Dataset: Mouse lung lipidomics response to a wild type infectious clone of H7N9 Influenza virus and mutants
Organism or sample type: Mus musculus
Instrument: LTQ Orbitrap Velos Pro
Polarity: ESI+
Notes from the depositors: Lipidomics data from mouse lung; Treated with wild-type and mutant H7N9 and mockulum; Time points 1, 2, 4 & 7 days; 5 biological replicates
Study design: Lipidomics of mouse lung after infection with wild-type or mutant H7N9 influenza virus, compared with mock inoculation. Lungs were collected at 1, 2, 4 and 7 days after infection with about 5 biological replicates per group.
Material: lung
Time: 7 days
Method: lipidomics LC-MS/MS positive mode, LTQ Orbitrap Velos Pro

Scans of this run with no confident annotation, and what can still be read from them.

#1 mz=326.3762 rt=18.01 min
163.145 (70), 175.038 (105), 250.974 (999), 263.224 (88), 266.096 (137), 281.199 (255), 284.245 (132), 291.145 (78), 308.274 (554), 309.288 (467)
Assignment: Ion formula probably C22H48N+.

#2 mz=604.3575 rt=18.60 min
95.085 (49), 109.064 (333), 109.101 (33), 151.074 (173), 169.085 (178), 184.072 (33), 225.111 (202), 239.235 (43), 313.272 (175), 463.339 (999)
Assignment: Fragments: 463.339 C28H47O5+, 109.064 C7H9O+. Ion formula probably C30H55NO9P+.

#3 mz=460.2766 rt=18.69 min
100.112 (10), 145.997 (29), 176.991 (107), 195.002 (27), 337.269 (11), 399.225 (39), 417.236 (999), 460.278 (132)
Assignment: Assigned ions: 417.236 C19H39NaO6P+, 176.991 C3H7NaO5P+. A weak lead: LPE O-16:1, C21H44NO6P, [M+Na]+.

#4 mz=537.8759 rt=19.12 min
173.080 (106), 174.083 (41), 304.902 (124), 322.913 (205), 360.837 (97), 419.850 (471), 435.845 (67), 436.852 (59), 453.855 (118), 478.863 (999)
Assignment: Reads as inorganic or metal-containing ion.

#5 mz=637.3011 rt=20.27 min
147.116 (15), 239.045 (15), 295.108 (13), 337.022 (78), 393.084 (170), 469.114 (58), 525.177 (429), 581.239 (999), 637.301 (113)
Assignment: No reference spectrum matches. Ranked ion formulas (unconfirmed): C27H50NaO15+ (score 0.44, explains 100%). Neutral losses: C4H8 to 581.239.

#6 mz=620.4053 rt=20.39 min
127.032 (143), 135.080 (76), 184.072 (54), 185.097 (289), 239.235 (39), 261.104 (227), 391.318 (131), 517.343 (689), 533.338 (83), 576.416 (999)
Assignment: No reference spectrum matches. Formula: undetermined. Neutral losses: CO2 to 576.416. Small ions: 135.080 C9H11O+.

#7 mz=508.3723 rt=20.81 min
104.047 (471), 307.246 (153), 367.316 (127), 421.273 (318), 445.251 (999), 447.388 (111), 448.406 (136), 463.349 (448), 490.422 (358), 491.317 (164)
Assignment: Ion formula probably C26H55NO6P+.

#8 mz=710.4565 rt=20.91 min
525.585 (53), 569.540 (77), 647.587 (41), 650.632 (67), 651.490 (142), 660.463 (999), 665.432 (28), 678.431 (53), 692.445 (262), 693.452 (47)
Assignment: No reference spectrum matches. Ranked ion formulas (unconfirmed): C35H69NO11P+ (score 0.65, explains 57%). Top candidate: [M+H]+ of C35H68NO11P. If C35H69NO11P+: fragments: 692.445 C35H67NO10P+, 678.431 C34H65NO10P+. Neutral losses: H2O to 692.445.

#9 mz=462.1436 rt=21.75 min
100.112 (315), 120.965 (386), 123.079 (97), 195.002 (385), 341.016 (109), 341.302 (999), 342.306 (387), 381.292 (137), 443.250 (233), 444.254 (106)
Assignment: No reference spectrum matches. Formula: undetermined. Small ions: 100.112 C6H14N+.

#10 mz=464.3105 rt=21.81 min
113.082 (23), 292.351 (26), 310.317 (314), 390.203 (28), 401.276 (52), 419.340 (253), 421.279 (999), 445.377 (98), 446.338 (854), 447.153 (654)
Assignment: Composition C23H47NO6P+; not identified further. This scan alone may not settle the call. Some main peaks are unassigned, so the spectrum may be mixed.

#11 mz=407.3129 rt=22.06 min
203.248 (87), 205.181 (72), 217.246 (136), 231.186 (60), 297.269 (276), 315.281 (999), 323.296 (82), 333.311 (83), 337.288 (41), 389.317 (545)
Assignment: Composition C25H43O4+; not identified further. This scan alone may not settle the call. Some main peaks are unassigned, so the spectrum may be mixed.

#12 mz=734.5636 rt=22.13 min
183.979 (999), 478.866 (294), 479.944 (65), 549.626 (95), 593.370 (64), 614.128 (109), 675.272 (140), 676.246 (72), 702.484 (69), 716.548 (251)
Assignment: Ion formula probably C40H81NO8P+.

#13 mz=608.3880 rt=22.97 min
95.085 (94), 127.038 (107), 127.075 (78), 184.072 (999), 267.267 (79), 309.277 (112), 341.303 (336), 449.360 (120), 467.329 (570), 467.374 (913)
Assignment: Peaks explained: 449.360 C28H49O4+, 341.303 C21H41O3+, 309.277 C20H37O2+, 184.072 C5H15NO4P+. Ion formula probably C30H59NO9P+.

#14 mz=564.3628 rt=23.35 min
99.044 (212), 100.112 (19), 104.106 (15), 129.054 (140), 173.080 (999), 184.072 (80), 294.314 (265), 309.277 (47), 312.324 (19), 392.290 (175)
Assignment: Fragment formulas: 392.290 C20H43NO4P+, 294.314 C20H40N+, 173.080 C8H13O4+, 99.044 C5H7O2+. Ion C28H55NO8P+, likely [M+H]+ of C28H54NO8P; structure open.

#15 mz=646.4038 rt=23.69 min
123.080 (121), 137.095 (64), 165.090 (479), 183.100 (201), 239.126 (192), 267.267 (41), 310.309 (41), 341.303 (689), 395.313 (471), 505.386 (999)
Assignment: Fragments: 505.386 C31H53O5+, 341.303 C21H41O3+. Ion formula probably C33H61NO9P+.
